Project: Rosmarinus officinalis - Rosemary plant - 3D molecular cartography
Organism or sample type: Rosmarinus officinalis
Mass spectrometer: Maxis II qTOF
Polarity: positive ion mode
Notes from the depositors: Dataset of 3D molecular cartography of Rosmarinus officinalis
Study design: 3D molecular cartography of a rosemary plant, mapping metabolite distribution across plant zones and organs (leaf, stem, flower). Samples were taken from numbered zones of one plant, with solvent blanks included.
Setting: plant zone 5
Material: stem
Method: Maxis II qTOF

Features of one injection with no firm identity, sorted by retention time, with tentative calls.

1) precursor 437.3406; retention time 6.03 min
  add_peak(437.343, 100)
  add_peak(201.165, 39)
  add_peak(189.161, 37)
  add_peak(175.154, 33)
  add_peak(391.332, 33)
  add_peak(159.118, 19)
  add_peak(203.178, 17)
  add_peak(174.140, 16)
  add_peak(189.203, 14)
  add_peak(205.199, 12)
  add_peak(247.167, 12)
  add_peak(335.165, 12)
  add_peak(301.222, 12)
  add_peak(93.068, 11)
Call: The ion is C30H45O2+. A better scan would help confirm this.

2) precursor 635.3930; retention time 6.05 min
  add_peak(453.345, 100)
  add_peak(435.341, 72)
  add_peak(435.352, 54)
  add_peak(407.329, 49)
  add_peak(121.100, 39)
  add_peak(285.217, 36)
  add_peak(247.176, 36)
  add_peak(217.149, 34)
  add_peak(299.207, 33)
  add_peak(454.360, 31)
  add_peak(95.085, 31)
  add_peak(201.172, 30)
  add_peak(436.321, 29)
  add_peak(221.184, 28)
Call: Ion formula probably C39H55O7+. A better scan would help confirm this. Some main peaks are unassigned, so the spectrum may be mixed.

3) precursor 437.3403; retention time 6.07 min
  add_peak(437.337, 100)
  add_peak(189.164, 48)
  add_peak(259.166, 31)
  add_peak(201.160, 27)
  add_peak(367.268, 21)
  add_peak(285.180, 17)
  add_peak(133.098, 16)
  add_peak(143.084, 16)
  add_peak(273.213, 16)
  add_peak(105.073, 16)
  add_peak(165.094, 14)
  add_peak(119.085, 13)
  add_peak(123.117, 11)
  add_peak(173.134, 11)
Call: Small ions: 123.117 C9H15+, 119.085 C9H11+. No formula scored well. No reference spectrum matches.

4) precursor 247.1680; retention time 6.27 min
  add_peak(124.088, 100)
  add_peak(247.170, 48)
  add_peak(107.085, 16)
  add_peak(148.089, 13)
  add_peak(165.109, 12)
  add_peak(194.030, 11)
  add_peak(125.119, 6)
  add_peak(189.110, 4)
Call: Ion formula probably C12H19N6+. Confidence 0.74.
Fragment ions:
m/z 107.085 C8H11+
m/z 124.088 C6H10N3+

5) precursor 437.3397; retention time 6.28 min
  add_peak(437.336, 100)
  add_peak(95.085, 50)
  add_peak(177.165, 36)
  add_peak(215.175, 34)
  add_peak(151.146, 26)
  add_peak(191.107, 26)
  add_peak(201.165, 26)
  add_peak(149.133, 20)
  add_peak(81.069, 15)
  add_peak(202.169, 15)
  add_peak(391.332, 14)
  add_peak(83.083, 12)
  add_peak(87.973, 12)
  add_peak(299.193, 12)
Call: Neutral losses: CH2O2 to 391.332. Small ions: 149.133 C11H17+. No formula scored well. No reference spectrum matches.

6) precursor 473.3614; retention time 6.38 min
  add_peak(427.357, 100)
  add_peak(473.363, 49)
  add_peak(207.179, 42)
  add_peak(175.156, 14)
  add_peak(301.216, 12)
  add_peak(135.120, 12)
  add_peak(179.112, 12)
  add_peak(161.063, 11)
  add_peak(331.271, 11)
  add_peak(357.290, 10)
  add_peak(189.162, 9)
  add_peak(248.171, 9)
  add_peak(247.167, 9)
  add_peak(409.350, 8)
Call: Likely formula C30H48O4 ([M+H]+, ion C30H49O4+). Likely class: Prenol lipids. Confidence 0.86.
Fragment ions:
m/z 189.162 C14H21+
m/z 301.216 C20H29O2+
m/z 427.357 C29H47O2+
m/z 473.363 precursor

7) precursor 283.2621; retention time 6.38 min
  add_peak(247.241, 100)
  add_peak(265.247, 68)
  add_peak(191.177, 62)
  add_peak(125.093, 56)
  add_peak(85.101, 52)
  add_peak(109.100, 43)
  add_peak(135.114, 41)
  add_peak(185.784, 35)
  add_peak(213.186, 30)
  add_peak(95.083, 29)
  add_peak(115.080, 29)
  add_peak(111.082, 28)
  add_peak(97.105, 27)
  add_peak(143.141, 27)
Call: Likely formula C18H34O2 ([M+H]+, ion C18H35O2+). Some main peaks are unassigned, so the spectrum may be mixed.

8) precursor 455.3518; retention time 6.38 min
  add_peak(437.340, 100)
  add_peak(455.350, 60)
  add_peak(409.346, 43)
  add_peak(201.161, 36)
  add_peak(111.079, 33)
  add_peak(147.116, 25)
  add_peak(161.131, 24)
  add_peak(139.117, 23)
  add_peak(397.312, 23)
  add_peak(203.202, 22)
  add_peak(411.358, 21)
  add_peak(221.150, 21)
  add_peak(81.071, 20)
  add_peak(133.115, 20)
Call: Likely formula C30H46O3 ([M+H]+, ion C30H47O3+).

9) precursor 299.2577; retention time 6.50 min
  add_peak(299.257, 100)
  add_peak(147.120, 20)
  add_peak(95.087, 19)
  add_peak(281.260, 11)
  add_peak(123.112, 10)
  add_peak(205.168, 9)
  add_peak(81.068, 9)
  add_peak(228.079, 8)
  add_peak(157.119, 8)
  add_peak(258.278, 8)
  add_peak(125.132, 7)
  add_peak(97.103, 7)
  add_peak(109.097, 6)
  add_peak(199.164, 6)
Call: Likely formula C18H34O3 ([M+H]+, ion C18H35O3+).

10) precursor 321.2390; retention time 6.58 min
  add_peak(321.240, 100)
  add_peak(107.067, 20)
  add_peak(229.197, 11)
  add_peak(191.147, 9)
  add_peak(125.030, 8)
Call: Ion formula probably C18H34NaO3+. Another ion of the same compound would help confirm this.

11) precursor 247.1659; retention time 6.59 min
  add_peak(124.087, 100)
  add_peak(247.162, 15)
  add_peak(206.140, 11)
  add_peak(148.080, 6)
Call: Ion formula probably C12H19N6+. A better scan would help confirm this. Confidence 0.83.
Fragment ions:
m/z 124.087 C6H10N3+
m/z 206.140 C10H16N5+

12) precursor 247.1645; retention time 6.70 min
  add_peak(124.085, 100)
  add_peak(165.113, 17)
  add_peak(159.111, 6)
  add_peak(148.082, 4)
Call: Ion formula probably C11H23N2O4+.

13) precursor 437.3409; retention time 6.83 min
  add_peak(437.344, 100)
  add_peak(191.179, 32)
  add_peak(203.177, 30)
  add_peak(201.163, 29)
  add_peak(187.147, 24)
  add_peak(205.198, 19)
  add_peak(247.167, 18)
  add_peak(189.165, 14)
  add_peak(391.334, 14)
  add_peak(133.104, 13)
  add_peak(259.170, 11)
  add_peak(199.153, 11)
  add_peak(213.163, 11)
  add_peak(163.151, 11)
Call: The ion is C30H45O2+.

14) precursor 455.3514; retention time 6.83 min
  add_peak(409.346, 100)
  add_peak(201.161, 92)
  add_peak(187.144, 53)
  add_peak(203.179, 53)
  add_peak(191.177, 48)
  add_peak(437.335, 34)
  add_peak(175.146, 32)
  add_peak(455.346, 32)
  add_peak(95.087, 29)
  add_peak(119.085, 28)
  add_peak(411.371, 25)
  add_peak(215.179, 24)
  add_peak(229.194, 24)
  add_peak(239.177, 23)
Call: The ion is C30H47O3+. Some main peaks are unassigned, so the spectrum may be mixed.

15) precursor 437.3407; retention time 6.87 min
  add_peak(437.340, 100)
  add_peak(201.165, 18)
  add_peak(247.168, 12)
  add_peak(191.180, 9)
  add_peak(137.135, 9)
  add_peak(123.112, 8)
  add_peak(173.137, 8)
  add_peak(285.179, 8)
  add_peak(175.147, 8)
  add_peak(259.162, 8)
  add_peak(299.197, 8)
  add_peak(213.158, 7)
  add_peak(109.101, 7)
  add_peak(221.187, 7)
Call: The ion is C30H45O2+.

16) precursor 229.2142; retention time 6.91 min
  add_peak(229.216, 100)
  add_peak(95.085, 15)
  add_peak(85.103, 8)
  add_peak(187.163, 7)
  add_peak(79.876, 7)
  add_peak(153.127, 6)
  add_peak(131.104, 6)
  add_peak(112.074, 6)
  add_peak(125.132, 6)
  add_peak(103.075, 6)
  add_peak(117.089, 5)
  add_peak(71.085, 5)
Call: The ion is C14H29O2+. A better scan would help confirm this.

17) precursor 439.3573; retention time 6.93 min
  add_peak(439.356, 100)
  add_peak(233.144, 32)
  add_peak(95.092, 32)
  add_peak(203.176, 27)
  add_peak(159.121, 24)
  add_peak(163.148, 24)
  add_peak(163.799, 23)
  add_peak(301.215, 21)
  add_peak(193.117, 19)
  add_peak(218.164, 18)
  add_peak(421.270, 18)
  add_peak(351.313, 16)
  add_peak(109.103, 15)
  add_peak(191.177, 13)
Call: Ion formula probably C30H47O2+. Some main peaks are unassigned, so the spectrum may be mixed.

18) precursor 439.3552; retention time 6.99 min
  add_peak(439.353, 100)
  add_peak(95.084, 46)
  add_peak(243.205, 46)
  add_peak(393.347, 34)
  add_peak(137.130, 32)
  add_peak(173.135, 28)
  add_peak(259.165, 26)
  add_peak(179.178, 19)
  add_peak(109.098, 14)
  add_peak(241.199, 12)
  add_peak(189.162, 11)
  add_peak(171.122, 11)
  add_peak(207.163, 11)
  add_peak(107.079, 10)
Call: The ion is C30H47O2+.

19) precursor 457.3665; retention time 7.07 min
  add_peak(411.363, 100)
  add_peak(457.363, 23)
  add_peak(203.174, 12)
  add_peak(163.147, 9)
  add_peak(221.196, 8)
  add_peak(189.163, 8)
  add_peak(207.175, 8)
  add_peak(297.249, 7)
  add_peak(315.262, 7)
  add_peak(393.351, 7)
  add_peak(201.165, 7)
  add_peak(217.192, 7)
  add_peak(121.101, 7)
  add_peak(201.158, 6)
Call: Likely formula C30H48O3 ([M+H]+, ion C30H49O3+). Confidence 0.88.
Possible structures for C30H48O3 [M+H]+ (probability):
Betulinic Acid, C=C(C)C1CCC2(C(=O)O)CCC3(C)C(CCC4C5(C)CCC(O)C(C)(C)C5CCC43C)C12, p=0.07
Ursolic acid, CC1CCC2(C(=O)O)CCC3(C)C(=CCC4C5(C)CCC(O)C(C)(C)C5CCC43C)C2C1C, p=0.05
Oleanolic acid, CC1(C)CCC2(C(=O)O)CCC3(C)C(=CCC4C5(C)CCC(O)C(C)(C)C5CCC43C)C2C1, p=0.04
not listed, p=0.84
Fragment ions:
m/z 121.101 C9H13+
m/z 163.147 C12H19+
m/z 189.163 C14H21+
m/z 201.165 C15H21+
m/z 207.175 C14H23O+
m/z 393.351 C29H45+
m/z 411.363 C29H47O+
m/z 457.363 precursor

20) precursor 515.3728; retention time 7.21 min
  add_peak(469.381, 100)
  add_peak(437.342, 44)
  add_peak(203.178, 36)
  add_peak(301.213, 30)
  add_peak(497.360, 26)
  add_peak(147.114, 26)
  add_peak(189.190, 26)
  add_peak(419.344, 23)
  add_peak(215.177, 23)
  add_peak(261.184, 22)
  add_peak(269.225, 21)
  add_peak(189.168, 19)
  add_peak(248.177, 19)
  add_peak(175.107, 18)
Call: Ion formula probably C32H51O5+. Some main peaks are unassigned, so the spectrum may be mixed.

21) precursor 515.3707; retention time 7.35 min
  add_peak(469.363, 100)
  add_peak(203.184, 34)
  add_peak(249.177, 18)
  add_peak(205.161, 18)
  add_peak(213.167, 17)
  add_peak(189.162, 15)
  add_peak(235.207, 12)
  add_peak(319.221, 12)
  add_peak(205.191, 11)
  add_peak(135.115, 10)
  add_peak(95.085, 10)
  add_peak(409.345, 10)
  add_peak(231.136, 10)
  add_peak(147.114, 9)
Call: Likely formula C32H50O5 ([M+H]+, ion C32H51O5+). Confidence 0.78.
Fragment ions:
m/z 95.085 C7H11+
m/z 189.162 C14H21+
m/z 231.136 C15H19O2+
m/z 409.345 C29H45O+
m/z 469.363 C31H49O3+

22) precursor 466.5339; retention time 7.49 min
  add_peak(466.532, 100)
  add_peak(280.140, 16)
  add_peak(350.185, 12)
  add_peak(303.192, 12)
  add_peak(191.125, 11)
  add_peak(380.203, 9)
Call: Ion formula probably C32H68N+.

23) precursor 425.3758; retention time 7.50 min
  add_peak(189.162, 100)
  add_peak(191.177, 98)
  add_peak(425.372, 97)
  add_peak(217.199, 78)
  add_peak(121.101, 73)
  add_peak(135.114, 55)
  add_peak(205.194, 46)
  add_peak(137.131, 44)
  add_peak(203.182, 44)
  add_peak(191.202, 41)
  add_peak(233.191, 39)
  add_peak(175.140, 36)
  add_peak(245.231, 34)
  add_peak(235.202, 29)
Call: Small ions: 121.101 C9H13+. No formula scored well. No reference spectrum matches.

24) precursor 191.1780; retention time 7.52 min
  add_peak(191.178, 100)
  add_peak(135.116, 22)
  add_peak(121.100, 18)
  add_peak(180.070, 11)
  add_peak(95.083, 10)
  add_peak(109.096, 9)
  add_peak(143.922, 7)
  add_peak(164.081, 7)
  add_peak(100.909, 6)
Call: The ion is C14H23+. A better scan would help confirm this.

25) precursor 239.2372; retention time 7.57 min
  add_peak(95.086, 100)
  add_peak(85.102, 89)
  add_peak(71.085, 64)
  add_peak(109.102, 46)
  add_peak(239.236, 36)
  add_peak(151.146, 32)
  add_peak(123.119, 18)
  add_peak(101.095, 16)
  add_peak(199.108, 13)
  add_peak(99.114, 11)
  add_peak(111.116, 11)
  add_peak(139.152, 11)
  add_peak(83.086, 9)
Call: Tentatively Palmitic acid, CCCCCCCCCCCCCCCC(=O)O or a related isomer (C16H32O2, [M+H-H2O]+). Confidence 0.61.
Possible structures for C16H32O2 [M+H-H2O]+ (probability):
Palmitic acid, CCCCCCCCCCCCCCCC(=O)O, p=0.61
not listed, p=0.39
Fragment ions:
m/z 71.085 C5H11+
m/z 83.086 C6H11+
m/z 85.102 C6H13+
m/z 95.086 C7H11+
m/z 101.095 C6H13O+
m/z 109.102 C8H13+
m/z 111.116 C8H15+
m/z 239.236 precursor

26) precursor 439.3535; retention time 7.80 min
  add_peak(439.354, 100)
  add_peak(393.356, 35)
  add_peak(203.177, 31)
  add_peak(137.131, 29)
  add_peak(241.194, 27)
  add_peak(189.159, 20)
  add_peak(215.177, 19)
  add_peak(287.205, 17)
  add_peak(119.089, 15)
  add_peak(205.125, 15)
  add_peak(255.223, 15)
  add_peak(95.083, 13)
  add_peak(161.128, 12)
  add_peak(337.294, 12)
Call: Ion formula probably C30H47O2+. A better scan would help confirm this. Some main peaks are unassigned, so the spectrum may be mixed.

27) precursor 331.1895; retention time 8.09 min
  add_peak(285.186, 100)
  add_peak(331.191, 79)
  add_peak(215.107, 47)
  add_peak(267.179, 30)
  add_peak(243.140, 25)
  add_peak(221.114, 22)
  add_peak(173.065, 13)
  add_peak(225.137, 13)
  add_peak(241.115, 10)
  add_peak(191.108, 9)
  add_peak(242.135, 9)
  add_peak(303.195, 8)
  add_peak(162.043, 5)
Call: Tentatively Carnosol, CC(C)c1cc2c(c(O)c1O)C13CCCC(C)(C)C1CC2OC3=O or a related isomer (C20H26O4, [M+H]+). Confidence 0.60.
Possible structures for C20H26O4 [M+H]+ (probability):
Carnosol, CC(C)c1cc2c(c(O)c1O)C13CCCC(C)(C)C1CC2OC3=O, p=0.39
CC(C)c1cc(O)c2c(c1O)C1CC3C(C)(C)CCCC23C(=O)O1, p=0.09
CC(C)c1c(O)cc2c(c1O)C1CC3C(C)(C)CCCC23C(=O)O1, p=0.04
not listed, p=0.48
Fragment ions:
m/z 215.107 C14H15O2+
m/z 285.186 C19H25O2+
m/z 303.195 C19H27O3+
m/z 331.191 precursor

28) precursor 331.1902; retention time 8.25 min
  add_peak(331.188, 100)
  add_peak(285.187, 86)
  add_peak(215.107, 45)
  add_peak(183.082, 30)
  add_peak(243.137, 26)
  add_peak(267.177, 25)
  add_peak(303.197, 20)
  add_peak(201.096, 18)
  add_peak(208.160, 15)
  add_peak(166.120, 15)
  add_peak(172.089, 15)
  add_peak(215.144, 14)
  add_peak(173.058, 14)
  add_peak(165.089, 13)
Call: The ion is C20H27O4+. A better scan would help confirm this.

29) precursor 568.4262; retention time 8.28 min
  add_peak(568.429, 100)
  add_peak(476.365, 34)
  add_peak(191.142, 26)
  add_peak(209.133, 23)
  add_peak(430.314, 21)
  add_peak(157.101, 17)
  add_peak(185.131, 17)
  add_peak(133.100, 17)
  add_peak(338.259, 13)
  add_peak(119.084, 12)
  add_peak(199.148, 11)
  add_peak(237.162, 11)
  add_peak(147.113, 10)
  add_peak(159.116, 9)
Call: Small ions: 157.101 C12H13+. No formula scored well. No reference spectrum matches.
